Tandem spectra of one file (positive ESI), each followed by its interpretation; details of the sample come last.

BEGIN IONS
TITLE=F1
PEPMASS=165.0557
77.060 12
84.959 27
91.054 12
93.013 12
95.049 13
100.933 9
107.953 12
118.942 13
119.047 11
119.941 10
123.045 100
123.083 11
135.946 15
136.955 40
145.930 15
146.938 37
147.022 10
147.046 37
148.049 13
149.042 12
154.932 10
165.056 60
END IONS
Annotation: Ion formula probably C9H9O3+. This scan alone may not settle the call. Retention 34 s.

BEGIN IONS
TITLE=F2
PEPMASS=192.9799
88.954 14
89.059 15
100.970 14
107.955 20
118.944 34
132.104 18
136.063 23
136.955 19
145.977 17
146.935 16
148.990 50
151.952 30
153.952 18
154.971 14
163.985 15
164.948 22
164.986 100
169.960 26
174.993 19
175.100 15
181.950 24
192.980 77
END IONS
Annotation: Likely inorganic or metal-containing ion. Retention 36 s.

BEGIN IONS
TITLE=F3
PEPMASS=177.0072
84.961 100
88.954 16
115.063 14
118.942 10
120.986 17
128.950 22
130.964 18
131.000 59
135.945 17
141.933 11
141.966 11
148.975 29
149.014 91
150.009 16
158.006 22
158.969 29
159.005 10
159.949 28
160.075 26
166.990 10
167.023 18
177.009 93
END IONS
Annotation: Reads as iron adduct ion (FeC4H11NO3+). Retention 39 s.

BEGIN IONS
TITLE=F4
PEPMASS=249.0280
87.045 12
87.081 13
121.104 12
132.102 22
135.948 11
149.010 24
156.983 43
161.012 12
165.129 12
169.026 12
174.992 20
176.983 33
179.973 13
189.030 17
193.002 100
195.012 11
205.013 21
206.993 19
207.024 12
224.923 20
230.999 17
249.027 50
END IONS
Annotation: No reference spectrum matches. No formula scored well. Retention 34 s.

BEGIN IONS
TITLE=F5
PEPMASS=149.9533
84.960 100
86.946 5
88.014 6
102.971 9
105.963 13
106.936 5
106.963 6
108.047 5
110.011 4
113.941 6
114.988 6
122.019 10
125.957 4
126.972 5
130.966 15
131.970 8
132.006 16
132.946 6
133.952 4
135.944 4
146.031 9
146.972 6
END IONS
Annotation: Likely inorganic or metal-containing ion. Retention 45 s.

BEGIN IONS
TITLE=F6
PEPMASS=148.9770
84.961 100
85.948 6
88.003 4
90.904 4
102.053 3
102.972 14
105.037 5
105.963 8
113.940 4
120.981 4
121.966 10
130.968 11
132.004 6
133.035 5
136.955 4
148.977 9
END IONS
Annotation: Reads as iron adduct ion (FeC2H7NO3+). Retention 45 s.

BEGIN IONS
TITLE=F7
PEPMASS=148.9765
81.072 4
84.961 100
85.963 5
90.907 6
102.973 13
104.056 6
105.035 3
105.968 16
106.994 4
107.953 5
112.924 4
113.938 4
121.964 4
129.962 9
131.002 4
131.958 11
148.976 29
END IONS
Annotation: Reads as iron adduct ion (FeC2H7NO3+). Retention 44 s.

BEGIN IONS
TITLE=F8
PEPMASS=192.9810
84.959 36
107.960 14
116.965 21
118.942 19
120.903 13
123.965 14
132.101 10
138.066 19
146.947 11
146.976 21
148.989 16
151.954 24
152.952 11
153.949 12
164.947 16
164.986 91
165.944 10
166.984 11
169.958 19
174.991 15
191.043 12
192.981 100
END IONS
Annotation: Likely inorganic or metal-containing ion. Retention 40 s.

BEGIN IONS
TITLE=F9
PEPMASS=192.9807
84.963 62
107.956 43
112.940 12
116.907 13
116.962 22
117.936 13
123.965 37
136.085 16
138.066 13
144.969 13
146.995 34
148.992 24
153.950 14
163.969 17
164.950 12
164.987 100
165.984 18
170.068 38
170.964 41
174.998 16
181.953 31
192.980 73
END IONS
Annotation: Likely inorganic or metal-containing ion. Retention 43 s.

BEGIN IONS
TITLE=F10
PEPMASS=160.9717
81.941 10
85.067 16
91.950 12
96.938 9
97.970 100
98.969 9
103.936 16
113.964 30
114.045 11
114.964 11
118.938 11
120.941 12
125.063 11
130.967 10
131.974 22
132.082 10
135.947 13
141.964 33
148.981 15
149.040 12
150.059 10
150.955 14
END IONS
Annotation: Likely inorganic or metal-containing ion. Retention 42 s.

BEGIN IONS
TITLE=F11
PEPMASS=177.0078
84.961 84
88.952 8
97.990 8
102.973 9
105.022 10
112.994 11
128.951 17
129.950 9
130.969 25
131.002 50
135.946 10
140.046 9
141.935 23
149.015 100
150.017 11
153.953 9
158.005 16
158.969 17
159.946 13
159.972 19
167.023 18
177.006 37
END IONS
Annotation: Reads as iron adduct ion (FeC4H11NO3+). Retention 38 s.

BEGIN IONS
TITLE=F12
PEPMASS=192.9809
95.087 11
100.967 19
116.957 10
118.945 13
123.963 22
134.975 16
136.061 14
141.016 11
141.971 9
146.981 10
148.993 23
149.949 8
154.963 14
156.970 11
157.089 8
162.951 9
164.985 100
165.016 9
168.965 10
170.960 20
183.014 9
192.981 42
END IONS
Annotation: Likely inorganic or metal-containing ion. Retention 39 s.

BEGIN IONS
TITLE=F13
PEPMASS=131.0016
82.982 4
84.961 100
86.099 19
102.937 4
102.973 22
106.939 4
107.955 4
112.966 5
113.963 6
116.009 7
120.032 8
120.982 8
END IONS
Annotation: Likely inorganic or metal-containing ion. Retention 44 s.

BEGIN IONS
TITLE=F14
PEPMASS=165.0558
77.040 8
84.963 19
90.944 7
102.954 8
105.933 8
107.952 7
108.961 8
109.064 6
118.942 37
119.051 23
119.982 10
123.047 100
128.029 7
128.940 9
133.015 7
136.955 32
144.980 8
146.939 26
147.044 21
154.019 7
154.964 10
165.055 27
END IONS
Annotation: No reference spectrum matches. No formula scored well. Losses from the precursor: C2H2O to 123.047, CH2O2 to 119.051. Retention 34 s.

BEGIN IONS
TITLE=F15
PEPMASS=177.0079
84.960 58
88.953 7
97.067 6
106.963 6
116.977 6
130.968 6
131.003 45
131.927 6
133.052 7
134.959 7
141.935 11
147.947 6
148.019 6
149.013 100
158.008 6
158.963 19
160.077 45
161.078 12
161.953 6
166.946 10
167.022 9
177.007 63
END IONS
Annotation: Reads as iron adduct ion (FeC5H10N2Na+). This scan alone may not settle the call. Retention 44 s.

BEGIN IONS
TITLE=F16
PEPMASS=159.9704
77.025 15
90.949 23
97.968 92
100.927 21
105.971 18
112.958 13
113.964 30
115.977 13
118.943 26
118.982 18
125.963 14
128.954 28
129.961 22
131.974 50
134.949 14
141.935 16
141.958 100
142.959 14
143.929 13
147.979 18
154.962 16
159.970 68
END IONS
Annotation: Likely inorganic or metal-containing ion. Retention 35 s.

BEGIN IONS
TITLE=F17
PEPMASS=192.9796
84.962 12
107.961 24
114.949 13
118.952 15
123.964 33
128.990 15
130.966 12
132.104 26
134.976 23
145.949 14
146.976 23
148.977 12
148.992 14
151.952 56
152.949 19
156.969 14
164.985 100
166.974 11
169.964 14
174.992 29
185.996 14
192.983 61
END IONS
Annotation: Likely inorganic or metal-containing ion. Retention 38 s.

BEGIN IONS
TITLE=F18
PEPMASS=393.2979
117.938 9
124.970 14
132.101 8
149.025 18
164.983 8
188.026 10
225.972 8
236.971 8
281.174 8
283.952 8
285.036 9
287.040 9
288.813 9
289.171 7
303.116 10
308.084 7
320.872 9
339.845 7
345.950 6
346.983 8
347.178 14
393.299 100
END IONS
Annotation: Ion formula C22H42NaO4+; adduct and structure open. Another ion of the same compound would help confirm this. Retention 37 s.

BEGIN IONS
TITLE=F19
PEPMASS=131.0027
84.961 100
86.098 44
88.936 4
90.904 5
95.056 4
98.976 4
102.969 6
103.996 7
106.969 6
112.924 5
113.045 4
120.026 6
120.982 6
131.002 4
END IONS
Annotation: Likely inorganic or metal-containing ion. Retention 42 s.

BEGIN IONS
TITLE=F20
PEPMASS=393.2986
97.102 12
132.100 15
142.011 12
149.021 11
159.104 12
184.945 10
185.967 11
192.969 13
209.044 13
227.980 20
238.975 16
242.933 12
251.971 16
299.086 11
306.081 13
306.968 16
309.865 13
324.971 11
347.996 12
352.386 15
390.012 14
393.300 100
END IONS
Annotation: Ion formula probably C22H42NaO4+. Another ion of the same compound would help confirm this. Some main peaks are unassigned, so the spectrum may be mixed. Retention 38 s.

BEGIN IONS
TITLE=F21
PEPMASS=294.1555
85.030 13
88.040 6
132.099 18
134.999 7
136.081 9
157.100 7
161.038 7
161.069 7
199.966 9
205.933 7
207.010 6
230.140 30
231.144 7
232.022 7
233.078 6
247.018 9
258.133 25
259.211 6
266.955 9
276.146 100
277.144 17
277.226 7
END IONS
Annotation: Main product ions: 276.146 C12H22NO6+, 230.140 C11H20NO4+, 88.040 C3H6NO2+. Ion formula probably C12H24NO7+. Retention 45 s.

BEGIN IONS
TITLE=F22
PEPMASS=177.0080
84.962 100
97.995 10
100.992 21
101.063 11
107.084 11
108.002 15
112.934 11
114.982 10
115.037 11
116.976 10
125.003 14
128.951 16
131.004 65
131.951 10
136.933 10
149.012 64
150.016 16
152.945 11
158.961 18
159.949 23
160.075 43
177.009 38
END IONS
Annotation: Reads as iron adduct ion (FeC4H11NO3+). This scan alone may not settle the call. Retention 43 s.

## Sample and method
Sample origin: Mus musculus
MS platform: maXis 4G
Dose: 10x dilution
Extract: methanol
Setting: specific-pathogen-free
Material: peripheral blood plasma
Dataset: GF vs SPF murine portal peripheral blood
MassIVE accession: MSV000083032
